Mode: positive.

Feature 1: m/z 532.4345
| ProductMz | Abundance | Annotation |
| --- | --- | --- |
| 433.3369 | 359 |  |
| 472.1192 | 87 |  |
| 473.1013 | 46 |  |
| 474.2919 | 94 |  |
| 475.4276 | 47 |  |
| 487.1280 | 97 |  |
| 491.3246 | 45 |  |
| 497.4844 | 63 |  |
| 514.4775 | 607 |  |
| 515.4296 | 1000 | C33H57NO3+• |
Assignment: Tentative composition C33H58NO4+. A better scan would help confirm this. Estimated probability 0.68. Elutes at 4703 s.

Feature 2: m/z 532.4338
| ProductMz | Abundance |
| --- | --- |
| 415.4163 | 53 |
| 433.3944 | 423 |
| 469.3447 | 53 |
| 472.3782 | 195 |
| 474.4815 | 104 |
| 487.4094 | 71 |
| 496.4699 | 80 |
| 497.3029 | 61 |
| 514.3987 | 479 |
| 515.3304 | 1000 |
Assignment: Tentative composition C33H58NO4+. A better scan would help confirm this. Elutes at 4766 s.

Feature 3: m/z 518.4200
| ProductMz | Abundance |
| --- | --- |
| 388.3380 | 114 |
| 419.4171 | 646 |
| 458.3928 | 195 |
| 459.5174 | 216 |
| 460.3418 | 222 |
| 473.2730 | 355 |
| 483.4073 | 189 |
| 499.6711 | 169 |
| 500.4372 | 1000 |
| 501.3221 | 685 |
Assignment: Tentative composition C32H56NO4+. A better scan would help confirm this. Some main peaks are unassigned, so the spectrum may be mixed. Elutes at 4699 s.

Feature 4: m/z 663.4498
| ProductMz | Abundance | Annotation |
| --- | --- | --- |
| 439.2015 | 136 | C26H32O4P+ |
| 495.2641 | 1000 | C30H40O4P+ |
| 551.3266 | 609 | C34H48O4P+ |
| 607.3892 | 147 | C38H56O4P+ loss of C4H8 |
Assignment: Likely Tris(2,4-di-tert-butylphenyl)phosphate, CC(C)(C)c1ccc(OP(=O)(Oc2ccc(C(C)(C)C)cc2C(C)(C)C)Oc2ccc(C(C)(C)C)cc2C(C)(C)C)c(C(C)(C)C)c1 (C42H63O4P, [M+H]+). Estimated probability 0.80. Elutes at 4782 s.
Possible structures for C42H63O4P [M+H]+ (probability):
  Tris(2,4-di-tert-butylphenyl)phosphate, CC(C)(C)c1ccc(OP(=O)(Oc2ccc(C(C)(C)C)cc2C(C)(C)C)Oc2ccc(C(C)(C)C)cc2C(C)(C)C)c(C(C)(C)C)c1 80%
  tris(3,5-ditert-butylphenyl) phosphate, CC(C)(C)c1cc(OP(=O)(Oc2cc(C(C)(C)C)cc(C(C)(C)C)c2)Oc2cc(C(C)(C)C)cc(C(C)(C)C)c2)cc(C(C)(C)C)c1 4%
  not listed 16%

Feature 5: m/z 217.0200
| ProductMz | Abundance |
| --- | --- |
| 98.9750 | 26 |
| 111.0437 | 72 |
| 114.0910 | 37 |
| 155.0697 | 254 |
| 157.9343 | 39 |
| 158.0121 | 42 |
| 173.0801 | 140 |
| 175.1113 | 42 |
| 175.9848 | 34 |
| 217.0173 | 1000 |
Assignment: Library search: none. No formula scored well. Elutes at 4812 s.

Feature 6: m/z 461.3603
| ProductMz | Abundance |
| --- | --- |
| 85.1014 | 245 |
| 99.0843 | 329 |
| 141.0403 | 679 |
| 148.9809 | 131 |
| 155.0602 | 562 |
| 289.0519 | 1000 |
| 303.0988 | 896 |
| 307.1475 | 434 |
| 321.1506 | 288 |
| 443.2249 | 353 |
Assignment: Ion formula C29H49O4+; adduct and structure open. A better scan would help confirm this. Some main peaks are unassigned, so the spectrum may be mixed. Elutes at 4718 s.

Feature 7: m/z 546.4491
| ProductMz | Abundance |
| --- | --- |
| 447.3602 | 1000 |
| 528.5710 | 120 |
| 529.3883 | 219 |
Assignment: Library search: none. Ranked ion formulas (unconfirmed): C34H60NO4+ (score 0.29, explains 28%). Elutes at 4778 s.

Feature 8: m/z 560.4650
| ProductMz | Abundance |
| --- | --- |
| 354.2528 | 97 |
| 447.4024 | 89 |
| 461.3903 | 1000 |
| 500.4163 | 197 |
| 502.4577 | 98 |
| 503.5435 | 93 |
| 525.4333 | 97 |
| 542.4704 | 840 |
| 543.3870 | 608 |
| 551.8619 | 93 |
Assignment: Tentative composition C35H62NO4+. A better scan would help confirm this. Elutes at 4819 s.

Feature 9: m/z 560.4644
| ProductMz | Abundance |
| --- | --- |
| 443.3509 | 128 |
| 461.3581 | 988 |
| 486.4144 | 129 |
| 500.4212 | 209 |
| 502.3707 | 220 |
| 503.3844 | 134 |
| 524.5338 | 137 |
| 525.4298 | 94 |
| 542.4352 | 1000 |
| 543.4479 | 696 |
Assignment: Tentative composition C35H62NO4+. A better scan would help confirm this. Elutes at 4759 s.

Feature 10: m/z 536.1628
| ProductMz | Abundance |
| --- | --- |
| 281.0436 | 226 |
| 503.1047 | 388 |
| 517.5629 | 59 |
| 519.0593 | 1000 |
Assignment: Likely siloxane background ion. A better scan would help confirm this. Estimated probability 0.93. Elutes at 4727 s.

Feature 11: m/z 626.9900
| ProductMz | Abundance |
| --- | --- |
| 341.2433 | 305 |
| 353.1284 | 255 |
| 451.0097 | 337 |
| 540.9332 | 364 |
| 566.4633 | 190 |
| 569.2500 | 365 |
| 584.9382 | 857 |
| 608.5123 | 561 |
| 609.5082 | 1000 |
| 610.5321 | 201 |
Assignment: Likely inorganic or metal-containing ion. A better scan would help confirm this. Estimated probability 0.77. Elutes at 4746 s.

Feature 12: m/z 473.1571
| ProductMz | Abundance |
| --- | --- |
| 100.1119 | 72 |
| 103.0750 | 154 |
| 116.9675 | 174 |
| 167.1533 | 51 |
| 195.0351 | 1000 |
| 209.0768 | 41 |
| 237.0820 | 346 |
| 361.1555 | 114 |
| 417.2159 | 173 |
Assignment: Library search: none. No formula scored well. Small ions: 167.1533 C10H19N2+, 103.0750 C5H11O2+, 100.1119 C6H14N+. Elutes at 4694 s.

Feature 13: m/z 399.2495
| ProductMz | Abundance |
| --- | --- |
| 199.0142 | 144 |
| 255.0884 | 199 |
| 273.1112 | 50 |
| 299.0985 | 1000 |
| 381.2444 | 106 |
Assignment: Ion formula C18H40O7P+; adduct and structure open. A better scan would help confirm this. Some main peaks are unassigned, so the spectrum may be mixed. Elutes at 4714 s.

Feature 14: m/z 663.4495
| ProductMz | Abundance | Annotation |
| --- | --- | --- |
| 439.2019 | 140 | C26H32O4P+ |
| 495.2640 | 1000 | C30H40O4P+ |
| 551.3264 | 646 | C34H48O4P+ |
| 607.3890 | 163 | C38H56O4P+ loss of C4H8 |
Assignment: Likely Tris(2,4-di-tert-butylphenyl)phosphate, CC(C)(C)c1ccc(OP(=O)(Oc2ccc(C(C)(C)C)cc2C(C)(C)C)Oc2ccc(C(C)(C)C)cc2C(C)(C)C)c(C(C)(C)C)c1 (C42H63O4P, [M+H]+). Estimated probability 0.80. Elutes at 4721 s.
Possible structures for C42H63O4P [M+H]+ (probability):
  Tris(2,4-di-tert-butylphenyl)phosphate, CC(C)(C)c1ccc(OP(=O)(Oc2ccc(C(C)(C)C)cc2C(C)(C)C)Oc2ccc(C(C)(C)C)cc2C(C)(C)C)c(C(C)(C)C)c1 80%
  tris(3,5-ditert-butylphenyl) phosphate, CC(C)(C)c1cc(OP(=O)(Oc2cc(C(C)(C)C)cc(C(C)(C)C)c2)Oc2cc(C(C)(C)C)cc(C(C)(C)C)c2)cc(C(C)(C)C)c1 4%
  not listed 16%

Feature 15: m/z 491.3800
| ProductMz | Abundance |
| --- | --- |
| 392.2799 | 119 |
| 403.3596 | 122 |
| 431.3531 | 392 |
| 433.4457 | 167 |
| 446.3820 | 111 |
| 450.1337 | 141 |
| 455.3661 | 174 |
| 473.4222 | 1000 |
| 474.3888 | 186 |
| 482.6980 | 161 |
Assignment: Tentative composition C29H51N2O4+. A better scan would help confirm this. Some main peaks are unassigned, so the spectrum may be mixed. Elutes at 4764 s.

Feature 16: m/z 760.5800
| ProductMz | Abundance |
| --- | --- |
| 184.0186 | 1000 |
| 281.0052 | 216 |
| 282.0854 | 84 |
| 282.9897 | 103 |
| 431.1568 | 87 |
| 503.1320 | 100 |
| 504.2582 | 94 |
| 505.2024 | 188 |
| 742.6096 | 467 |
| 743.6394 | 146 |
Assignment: Tentative composition C42H83NO8P+. A better scan would help confirm this. Some main peaks are unassigned, so the spectrum may be mixed. Elutes at 4713 s.

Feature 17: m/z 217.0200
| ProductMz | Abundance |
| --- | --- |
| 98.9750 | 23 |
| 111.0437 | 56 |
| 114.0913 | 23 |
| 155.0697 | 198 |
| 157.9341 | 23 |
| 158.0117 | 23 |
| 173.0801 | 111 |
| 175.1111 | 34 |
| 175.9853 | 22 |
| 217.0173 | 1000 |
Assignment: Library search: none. No formula scored well. Elutes at 4752 s.

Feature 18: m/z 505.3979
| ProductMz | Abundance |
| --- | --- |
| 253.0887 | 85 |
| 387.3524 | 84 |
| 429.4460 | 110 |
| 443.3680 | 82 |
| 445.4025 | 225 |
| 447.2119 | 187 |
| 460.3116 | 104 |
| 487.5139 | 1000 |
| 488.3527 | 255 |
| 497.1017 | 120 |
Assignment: Tentative composition C30H53N2O4+. A better scan would help confirm this. Some main peaks are unassigned, so the spectrum may be mixed. Elutes at 4778 s.

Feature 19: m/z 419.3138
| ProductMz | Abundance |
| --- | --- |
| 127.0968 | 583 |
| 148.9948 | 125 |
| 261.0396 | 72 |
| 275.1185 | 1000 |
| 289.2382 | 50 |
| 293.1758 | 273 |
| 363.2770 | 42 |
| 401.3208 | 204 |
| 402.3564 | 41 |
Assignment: Ion formula C26H43O4+; adduct and structure open. A better scan would help confirm this. Some main peaks are unassigned, so the spectrum may be mixed. Elutes at 4731 s.

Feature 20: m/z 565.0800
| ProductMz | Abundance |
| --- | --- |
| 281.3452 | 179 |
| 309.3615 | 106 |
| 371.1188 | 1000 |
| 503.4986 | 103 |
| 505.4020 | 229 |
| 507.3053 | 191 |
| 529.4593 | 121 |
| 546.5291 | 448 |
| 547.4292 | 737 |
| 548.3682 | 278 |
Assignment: [M+H]+ of C16H26N2O16P2; a weak lead is dTDP-D-glucose, Cc1cn(C2CC(O)C(COP(=O)(O)OP(=O)(O)OC3OC(CO)C(O)C(O)C3O)O2)c(=O)[nH]c1=O or something close to it. Elutes at 4751 s.

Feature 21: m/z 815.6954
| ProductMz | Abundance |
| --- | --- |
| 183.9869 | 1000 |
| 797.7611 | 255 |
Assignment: Tentative composition C47H96N2O6P+. A better scan would help confirm this. Elutes at 4739 s.

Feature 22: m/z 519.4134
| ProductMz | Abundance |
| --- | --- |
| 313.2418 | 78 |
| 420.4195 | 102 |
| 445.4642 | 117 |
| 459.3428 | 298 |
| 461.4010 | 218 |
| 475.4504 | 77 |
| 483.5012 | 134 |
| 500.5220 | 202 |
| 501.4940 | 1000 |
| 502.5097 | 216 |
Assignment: Tentative composition C31H55N2O4+. A better scan would help confirm this. Some main peaks are unassigned, so the spectrum may be mixed. Elutes at 4818 s.

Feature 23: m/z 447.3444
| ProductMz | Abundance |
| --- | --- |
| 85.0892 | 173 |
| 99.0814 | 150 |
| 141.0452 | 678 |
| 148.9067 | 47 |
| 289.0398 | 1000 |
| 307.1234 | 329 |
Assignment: Tentative composition C28H47O4+. A better scan would help confirm this. Some main peaks are unassigned, so the spectrum may be mixed. Elutes at 4738 s.

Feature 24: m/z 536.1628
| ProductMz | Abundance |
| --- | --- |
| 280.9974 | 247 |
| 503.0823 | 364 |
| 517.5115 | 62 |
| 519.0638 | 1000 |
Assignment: Likely siloxane background ion. A better scan would help confirm this. Estimated probability 0.93. Elutes at 4788 s.

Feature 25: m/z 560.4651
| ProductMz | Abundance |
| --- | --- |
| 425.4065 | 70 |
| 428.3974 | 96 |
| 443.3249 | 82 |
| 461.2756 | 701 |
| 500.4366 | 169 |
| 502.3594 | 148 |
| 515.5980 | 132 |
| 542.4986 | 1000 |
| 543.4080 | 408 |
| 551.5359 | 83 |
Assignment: Tentative composition C35H62NO4+. A better scan would help confirm this. Some main peaks are unassigned, so the spectrum may be mixed. Elutes at 4696 s.

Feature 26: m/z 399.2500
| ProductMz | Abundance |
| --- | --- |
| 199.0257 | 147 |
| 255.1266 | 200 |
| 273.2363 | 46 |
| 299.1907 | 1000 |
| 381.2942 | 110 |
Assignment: Ion formula C18H40O7P+; adduct and structure open. A better scan would help confirm this. Some main peaks are unassigned, so the spectrum may be mixed. Elutes at 4814 s.

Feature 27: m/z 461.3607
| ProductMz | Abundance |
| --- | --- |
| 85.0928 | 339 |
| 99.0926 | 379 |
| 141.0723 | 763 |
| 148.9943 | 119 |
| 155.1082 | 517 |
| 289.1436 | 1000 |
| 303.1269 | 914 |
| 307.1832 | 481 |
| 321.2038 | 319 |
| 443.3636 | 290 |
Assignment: Ion formula C29H49O4+; adduct and structure open. A better scan would help confirm this. Some main peaks are unassigned, so the spectrum may be mixed. Elutes at 4779 s.

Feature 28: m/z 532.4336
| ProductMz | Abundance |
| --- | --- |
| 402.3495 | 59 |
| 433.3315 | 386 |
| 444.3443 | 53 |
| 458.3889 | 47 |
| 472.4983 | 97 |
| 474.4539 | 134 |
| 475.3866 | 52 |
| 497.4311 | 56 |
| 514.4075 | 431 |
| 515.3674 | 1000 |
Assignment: Tentative composition C33H58NO4+. A better scan would help confirm this. Some main peaks are unassigned, so the spectrum may be mixed. Elutes at 4825 s.

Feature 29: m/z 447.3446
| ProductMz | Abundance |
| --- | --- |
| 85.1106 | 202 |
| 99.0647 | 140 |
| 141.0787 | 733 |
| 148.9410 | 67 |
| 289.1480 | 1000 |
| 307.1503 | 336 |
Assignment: Tentative composition C28H47O4+. A better scan would help confirm this. Some main peaks are unassigned, so the spectrum may be mixed. Elutes at 4799 s.

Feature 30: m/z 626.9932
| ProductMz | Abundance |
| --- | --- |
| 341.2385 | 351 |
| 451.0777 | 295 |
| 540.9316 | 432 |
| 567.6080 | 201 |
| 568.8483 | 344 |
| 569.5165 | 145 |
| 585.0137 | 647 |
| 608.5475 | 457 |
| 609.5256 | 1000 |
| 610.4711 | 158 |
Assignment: Likely inorganic or metal-containing ion. A better scan would help confirm this. Estimated probability 0.78. Elutes at 4808 s.

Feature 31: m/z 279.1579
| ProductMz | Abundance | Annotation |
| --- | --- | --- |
| 95.0853 | 249 | C7H11+ |
| 109.1009 | 361 | C8H13+ |
| 116.9676 | 236 |  |
| 121.1008 | 230 | C9H13+ |
| 123.0803 | 169 | C8H11O+ |
| 123.1165 | 225 | C9H15+ |
| 135.1160 | 184 | C10H15+ |
| 137.0956 | 345 | C9H13O+ |
| 149.0225 | 1000 | C8H5O3+ |
| 261.2173 | 231 |  |
Assignment: C16H23O4+; most likely C16H22O4 as [M+H]+. No structure assigned. Class: Benzene and substituted derivatives. Estimated probability 0.99. Elutes at 4687 s.
Possible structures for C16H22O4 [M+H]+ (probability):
  Dibutyl phthalate, CCCCOC(=O)c1ccccc1C(=O)OCCCC 20%
  Diisobutyl phthalate, CC(C)COC(=O)c1ccccc1C(=O)OCC(C)C 6%
  Octyl hydrogen phthalate, CCCCCCCCOC(=O)c1ccccc1C(=O)O 3%
  2-[(3S)-2,2,3-trimethylpentan-3-yl]oxycarbonylbenzoic acid, CCC(C)(OC(=O)c1ccccc1C(=O)O)C(C)(C)C 3%
  not listed 68%

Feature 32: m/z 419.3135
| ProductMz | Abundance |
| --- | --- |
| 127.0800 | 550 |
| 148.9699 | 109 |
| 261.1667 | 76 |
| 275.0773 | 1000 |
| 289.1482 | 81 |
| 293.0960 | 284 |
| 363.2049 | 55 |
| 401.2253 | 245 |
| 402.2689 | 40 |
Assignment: Ion formula C26H43O4+; adduct and structure open. A better scan would help confirm this. Some main peaks are unassigned, so the spectrum may be mixed. Elutes at 4792 s.

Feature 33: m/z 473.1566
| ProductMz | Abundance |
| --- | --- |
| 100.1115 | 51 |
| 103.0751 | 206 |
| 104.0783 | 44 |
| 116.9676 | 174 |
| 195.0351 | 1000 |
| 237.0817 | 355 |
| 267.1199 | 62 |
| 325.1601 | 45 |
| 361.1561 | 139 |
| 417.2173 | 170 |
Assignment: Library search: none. No formula scored well. Small ions: 103.0751 C5H11O2+, 100.1115 C6H14N+. Elutes at 4754 s.

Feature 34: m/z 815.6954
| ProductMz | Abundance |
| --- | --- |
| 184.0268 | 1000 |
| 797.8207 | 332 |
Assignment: Tentative composition C47H96N2O6P+. Elutes at 4800 s.

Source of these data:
Sample origin: Mus musculus
MS platform: LTQ Orbitrap Velos
Sample: method: lipidomics LC-MS/MS positive mode, LTQ Orbitrap Velos; material: lung; treatment: mock infection (PBS); time: 4 days
Data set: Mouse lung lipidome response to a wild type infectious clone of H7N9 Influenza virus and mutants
Keywords: omics, lipidomics, H7N9
